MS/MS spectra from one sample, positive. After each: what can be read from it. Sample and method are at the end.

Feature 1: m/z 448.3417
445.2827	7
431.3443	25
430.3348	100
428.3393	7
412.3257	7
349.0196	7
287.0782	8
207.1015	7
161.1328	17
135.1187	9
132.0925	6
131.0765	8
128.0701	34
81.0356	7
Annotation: Best ion formula, uncertain: C27H46NO4+. tR 173 s.

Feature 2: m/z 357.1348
357.1331	71	precursor
341.1401	38
339.1183	14
329.1400	19	C19H21O5+
312.1294	36
311.1292	100	C19H19O4+
299.1311	63
296.1101	12
281.1159	16	C18H17O3+
233.0811	83	C13H13O4+
205.0856	22	C12H13O3+
173.0592	18	C11H9O2+
151.0392	29	C8H7O3+
137.0576	15
Annotation: Best ion formula, uncertain: C20H21O6+. tR 180 s.
Candidates for C20H22O7 [M+H-H2O]+, with the chance of each: Nortrachelogenin, COc1cc(CC2COC(=O)C2(O)Cc2ccc(O)c(OC)c2)ccc1O (0.30); none of these (0.70)

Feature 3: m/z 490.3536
490.3515	90	precursor
472.3441	19	C29H46NO4+
431.3416	19	C27H45NO3+•
430.3326	100	C27H44NO3+
413.3094	13
412.3236	26
274.2233	13
273.2198	29	C19H29O+
255.2155	27
185.1337	12
178.1246	11
161.1319	40	C12H17+
121.0656	20	C8H9O+
93.0685	10
Annotation: Best ion formula, uncertain: C29H48NO5+. A better scan would help confirm this. tR 186 s.
Candidates for C29H47NO5 [M+H]+, with the chance of each: CC(=O)OC1CC2C3CCC4C(=O)C(O)CCC4(C)C3CCC2(C)C1C(C)C1NCC(C)CC1O (0.10); none of these (0.90)
